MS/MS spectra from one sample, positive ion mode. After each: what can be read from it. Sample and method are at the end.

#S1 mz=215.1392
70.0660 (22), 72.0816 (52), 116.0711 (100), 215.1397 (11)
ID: Peaks explained: 116.0711 C5H10NO2+, 72.0816 C4H10N+, 70.0660 C4H8N+. Likely Valylproline, CC(C)C(N)C(=O)N1CCCC1C(=O)O or a close isomer (C10H18N2O3, [M+H]+). Likely class: Carboxylic acids and derivatives. It comes off at 0.4 min.
Candidates for C10H18N2O3 [M+H]+, with the chance of each: Valylproline, CC(C)C(N)C(=O)N1CCCC1C(=O)O, p=0.77 | not listed, p=0.23

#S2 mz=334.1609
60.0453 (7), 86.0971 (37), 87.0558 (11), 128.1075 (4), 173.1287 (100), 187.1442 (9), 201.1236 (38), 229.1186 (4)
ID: Peaks explained: 201.1236 C9H17N2O3+, 173.1287 C8H17N2O2+, 86.0971 C5H12N+. C13H24N3O7+; most likely C13H23N3O7 as [M+H]+. No structure assigned. It comes off at 0.4 min.
Candidates for C13H23N3O7 [M+H]+, with the chance of each: Ser-Leu-Asp, CC(C)CC(NC(=O)C(N)CO)C(=O)NC(CC(=O)O)C(=O)O, p=0.11 | Ser-Ile-Asp, CCC(C)C(NC(=O)C(N)CO)C(=O)NC(CC(=O)O)C(=O)O, p=0.03 | not listed, p=0.86

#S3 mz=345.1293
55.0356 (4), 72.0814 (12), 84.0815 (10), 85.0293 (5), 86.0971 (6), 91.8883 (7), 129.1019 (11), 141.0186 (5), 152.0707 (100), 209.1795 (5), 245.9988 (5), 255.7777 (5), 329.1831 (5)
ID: Peaks explained: 152.0707 C8H10NO2+, 129.1019 C6H13N2O+, 72.0814 C4H10N+. Tentatively Acetaminophen glucuronide, CC(=O)Nc1ccc(OC2OC(C(=O)O)C(O)C(O)C2O)cc1 or a related isomer (C14H17NO8, [M+NH4]+). Likely class: Organooxygen compounds. It comes off at 0.4 min.
Candidates for C14H17NO8 [M+NH4]+, with the chance of each: Acetaminophen glucuronide, CC(=O)Nc1ccc(OC2OC(C(=O)O)C(O)C(O)C2O)cc1, p=0.62 | not listed, p=0.38

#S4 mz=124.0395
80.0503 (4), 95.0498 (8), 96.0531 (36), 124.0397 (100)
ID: Ion formula probably C6H6NO2+. It comes off at 0.3 min.

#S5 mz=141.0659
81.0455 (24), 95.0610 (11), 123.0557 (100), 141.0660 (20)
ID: Main product ions: 123.0557 C6H7N2O+, 95.0610 C5H7N2+, 81.0455 C4H5N2+. Tentatively imidazole propionate, O=C(O)CCc1c[nH]cn1 (C6H8N2O2, [M+H]+). Likely class: Azoles. It comes off at 0.3 min.
Candidates for C6H8N2O2 [M+H]+, with the chance of each: imidazole propionate, O=C(O)CCc1c[nH]cn1, p=0.53 | 2-(1,2-dihydropyrazin-2-yl)acetic acid, O=C(O)CC1C=NC=CN1, p=0.05 | not listed, p=0.42

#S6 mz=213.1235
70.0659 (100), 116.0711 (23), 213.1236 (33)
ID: Fragments: 116.0711 C5H10NO2+, 70.0659 C4H8N+. Tentatively Pro-Pro, O=C(O)C1CCCN1C(=O)C1CCCN1 or a related isomer (C10H16N2O3, [M+H]+). Likely class: Carboxylic acids and derivatives. It comes off at 0.3 min.
Candidates for C10H16N2O3 [M+H]+, with the chance of each: Pro-Pro, O=C(O)C1CCCN1C(=O)C1CCCN1, p=0.68 | not listed, p=0.32

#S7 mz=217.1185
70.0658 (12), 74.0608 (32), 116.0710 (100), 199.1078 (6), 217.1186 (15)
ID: Peaks explained: 199.1078 C9H15N2O3+, 116.0710 C5H10NO2+, 74.0608 C3H8NO+, 70.0658 C4H8N+. Likely H-thr-pro-oh, CC(O)C(N)C(=O)N1CCCC1C(=O)O or a close isomer (C9H16N2O4, [M+H]+). Likely class: Carboxylic acids and derivatives. It comes off at 0.3 min.
Candidates for C9H16N2O4 [M+H]+, with the chance of each: H-thr-pro-oh, CC(O)C(N)C(=O)N1CCCC1C(=O)O, p=0.87 | not listed, p=0.13

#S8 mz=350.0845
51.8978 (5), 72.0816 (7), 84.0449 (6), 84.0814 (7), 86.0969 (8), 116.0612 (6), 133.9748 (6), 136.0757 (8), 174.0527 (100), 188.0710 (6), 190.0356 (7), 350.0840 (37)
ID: Peaks explained: 174.0527 C8H9NNaO2+, 86.0969 C5H12N+. Tentatively Acetaminophen glucuronide, CC(=O)Nc1ccc(OC2OC(C(=O)O)C(O)C(O)C2O)cc1 or a related isomer (C14H17NO8, [M+Na]+). It comes off at 0.4 min.
Candidates for C14H17NO8 [M+Na]+, with the chance of each: Acetaminophen glucuronide, CC(=O)Nc1ccc(OC2OC(C(=O)O)C(O)C(O)C2O)cc1, p=0.62 | not listed, p=0.38

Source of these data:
Source: Homo sapiens
MS platform: Q Exactive
Study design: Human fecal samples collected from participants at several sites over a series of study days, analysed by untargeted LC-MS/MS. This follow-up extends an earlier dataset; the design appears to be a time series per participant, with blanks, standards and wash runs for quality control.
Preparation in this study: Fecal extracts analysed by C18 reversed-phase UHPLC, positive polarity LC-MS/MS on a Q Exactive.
Material: feces
Method: C18 RP-UHPLC, positive LC-MS/MS, Q Exactive
Time: day 03
Title: SEED - Hyperbaric Follow-Up Nov 2020
MassIVE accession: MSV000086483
